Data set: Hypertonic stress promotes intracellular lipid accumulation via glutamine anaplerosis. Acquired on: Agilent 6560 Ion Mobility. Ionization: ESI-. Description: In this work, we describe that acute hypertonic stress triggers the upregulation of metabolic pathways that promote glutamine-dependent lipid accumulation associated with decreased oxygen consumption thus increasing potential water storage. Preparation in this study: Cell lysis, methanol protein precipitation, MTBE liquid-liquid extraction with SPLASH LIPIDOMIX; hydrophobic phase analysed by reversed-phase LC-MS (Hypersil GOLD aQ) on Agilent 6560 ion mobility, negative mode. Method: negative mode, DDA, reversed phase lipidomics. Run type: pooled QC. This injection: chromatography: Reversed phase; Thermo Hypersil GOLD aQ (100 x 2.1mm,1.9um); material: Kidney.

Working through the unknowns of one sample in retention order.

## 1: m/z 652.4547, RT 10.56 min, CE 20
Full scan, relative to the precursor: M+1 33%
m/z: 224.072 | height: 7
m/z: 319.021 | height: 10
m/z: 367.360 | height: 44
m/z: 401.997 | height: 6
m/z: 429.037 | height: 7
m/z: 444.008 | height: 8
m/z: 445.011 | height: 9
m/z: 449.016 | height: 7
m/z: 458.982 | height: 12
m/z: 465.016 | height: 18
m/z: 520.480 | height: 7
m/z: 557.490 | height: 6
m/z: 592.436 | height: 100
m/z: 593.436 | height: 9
Ion formula probably C33H67NO9P-. A better scan would help confirm this.

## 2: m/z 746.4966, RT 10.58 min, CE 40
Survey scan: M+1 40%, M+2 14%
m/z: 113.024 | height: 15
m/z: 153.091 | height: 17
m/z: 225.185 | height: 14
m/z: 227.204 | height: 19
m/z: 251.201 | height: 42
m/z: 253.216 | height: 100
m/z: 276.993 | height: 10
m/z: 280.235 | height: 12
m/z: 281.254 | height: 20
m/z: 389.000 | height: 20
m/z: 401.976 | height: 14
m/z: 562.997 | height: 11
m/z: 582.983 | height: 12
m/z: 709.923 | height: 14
A weak lead: PC 30:2, C38H72NO8P, [M+HCOO]-.
Peak formulas, by exact mass: 253.216: C16H29O2- | 251.201: C16H27O2- | 225.185: C14H25O2- | 153.091: C9H13O2- | 113.024: C5H5O3-

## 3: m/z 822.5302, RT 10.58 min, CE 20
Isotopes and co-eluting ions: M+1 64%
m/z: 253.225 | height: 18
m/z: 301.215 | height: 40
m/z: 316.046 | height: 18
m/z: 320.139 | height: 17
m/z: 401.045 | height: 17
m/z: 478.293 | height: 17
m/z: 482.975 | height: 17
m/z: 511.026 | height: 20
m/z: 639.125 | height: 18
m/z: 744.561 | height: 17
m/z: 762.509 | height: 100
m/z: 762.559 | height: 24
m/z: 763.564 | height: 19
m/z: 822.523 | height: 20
Ion formula probably C45H77NO10P-.

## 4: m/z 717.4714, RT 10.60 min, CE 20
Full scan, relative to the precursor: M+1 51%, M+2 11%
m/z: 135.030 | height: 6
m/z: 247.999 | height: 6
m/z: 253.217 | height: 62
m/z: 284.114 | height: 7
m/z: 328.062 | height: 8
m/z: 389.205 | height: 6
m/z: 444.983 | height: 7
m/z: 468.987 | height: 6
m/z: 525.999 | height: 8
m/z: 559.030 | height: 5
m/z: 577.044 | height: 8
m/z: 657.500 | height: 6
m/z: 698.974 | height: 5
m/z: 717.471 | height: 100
Ion C38H70O10P-, likely [M-H]- of C38H71O10P; structure open. Likely class: Glycerophospholipids.
Peak formulas, by exact mass: 717.471: C38H70O10P- precursor | 253.217: C16H29O2- | 135.030: C4H7O5-

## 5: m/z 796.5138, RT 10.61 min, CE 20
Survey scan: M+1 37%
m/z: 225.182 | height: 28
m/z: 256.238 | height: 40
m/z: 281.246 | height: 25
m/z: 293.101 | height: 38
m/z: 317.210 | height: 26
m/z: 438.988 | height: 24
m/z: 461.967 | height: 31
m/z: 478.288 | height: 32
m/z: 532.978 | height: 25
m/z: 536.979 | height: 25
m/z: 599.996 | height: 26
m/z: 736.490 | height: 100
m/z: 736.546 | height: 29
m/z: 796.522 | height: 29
Ion formula probably C43H75NO10P-.

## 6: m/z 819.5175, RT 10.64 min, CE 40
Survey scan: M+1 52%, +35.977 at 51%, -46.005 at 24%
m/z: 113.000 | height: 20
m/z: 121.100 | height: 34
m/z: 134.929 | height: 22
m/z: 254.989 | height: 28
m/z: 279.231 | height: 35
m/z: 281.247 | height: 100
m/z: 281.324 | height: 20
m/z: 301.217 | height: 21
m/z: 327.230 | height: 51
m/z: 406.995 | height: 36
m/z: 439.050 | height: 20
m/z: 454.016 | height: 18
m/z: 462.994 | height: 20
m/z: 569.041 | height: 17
Ion formula probably C46H76O10P-.

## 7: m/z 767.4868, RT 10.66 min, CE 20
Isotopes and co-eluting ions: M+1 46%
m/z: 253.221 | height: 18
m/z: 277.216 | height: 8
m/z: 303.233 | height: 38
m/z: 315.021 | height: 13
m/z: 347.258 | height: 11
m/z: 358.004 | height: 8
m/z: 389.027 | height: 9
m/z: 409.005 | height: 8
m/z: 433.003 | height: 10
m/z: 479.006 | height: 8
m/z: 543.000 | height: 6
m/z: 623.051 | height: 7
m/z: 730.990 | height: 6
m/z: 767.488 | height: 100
Ion C42H72O10P-, likely [M-H]- of C42H73O10P; structure open.

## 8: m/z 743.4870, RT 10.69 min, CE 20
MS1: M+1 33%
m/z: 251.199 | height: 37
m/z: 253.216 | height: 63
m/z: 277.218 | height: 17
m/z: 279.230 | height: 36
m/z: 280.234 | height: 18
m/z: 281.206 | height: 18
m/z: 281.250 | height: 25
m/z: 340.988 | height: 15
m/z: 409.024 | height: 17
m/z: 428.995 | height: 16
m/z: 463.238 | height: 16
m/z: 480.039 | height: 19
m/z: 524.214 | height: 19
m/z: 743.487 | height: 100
Ion formula probably C40H72O10P-. The call may need more than this one scan.

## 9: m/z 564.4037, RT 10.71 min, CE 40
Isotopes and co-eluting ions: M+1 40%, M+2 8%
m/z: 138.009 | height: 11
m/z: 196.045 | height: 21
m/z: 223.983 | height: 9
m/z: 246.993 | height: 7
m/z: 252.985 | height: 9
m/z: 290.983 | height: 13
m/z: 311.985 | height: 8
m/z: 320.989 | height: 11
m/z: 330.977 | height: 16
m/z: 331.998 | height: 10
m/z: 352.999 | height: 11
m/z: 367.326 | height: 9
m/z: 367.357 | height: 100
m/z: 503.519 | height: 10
A weak lead: LPE 24:0, C29H60NO7P, [M-H]-.
Peak formulas, by exact mass: 367.357: C24H47O2-

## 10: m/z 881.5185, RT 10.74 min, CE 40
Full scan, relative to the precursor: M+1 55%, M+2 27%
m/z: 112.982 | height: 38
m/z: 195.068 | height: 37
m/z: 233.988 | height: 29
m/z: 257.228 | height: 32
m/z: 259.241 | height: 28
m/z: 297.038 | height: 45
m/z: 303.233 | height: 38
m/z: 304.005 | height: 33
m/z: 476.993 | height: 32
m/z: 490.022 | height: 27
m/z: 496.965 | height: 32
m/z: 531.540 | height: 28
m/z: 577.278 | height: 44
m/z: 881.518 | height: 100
Ion C47H78O13P-, likely [M-H]- of C47H79O13P; structure open.

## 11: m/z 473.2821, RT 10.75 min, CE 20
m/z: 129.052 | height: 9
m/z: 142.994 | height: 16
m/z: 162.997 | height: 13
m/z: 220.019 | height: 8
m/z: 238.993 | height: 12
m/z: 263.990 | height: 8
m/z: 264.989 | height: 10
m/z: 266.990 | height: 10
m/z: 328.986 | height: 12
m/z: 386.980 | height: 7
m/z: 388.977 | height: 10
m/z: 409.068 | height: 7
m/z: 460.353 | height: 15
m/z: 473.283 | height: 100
Ion formula probably C28H42O4P-. The call may need more than this one scan. The spectrum may be mixed.

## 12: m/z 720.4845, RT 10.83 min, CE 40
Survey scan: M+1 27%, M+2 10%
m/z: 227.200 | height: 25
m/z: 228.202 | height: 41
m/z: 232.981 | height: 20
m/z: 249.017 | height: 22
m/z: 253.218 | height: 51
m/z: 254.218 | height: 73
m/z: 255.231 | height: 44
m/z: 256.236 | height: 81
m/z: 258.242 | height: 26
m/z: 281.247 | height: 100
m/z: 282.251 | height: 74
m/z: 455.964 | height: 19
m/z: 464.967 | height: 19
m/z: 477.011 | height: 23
Ion formula probably C37H71NO10P-.

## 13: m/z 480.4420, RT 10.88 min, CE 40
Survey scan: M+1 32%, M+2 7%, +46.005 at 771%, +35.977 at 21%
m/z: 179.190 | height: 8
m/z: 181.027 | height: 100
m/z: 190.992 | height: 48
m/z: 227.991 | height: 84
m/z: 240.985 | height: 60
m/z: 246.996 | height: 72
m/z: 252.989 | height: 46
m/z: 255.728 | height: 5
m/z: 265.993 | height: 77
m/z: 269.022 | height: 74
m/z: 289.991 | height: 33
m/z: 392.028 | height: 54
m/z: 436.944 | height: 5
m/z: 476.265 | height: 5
Ion formula probably C30H58NO3-. Much of the strong signal is not assigned to this ion.

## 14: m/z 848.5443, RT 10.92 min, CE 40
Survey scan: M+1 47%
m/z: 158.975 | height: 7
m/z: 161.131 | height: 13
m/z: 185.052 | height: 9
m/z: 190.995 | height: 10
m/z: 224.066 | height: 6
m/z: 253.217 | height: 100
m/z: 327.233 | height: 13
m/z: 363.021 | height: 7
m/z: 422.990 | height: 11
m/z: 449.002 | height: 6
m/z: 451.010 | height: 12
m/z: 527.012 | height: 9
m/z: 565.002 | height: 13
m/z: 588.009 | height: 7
Probably PC 38:7, C46H78NO8P, as [M+HCOO]-.
Peak formulas, by exact mass: 253.217: C16H29O2- | 190.995: C2H8O8P-

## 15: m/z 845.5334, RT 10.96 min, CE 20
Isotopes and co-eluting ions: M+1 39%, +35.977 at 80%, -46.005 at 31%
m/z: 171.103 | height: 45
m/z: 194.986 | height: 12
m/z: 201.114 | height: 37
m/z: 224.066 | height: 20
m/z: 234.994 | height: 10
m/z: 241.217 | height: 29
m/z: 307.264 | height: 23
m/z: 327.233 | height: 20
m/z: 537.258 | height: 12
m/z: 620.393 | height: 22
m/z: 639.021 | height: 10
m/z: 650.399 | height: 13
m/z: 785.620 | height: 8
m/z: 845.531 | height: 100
Ion formula probably C48H78O10P-.
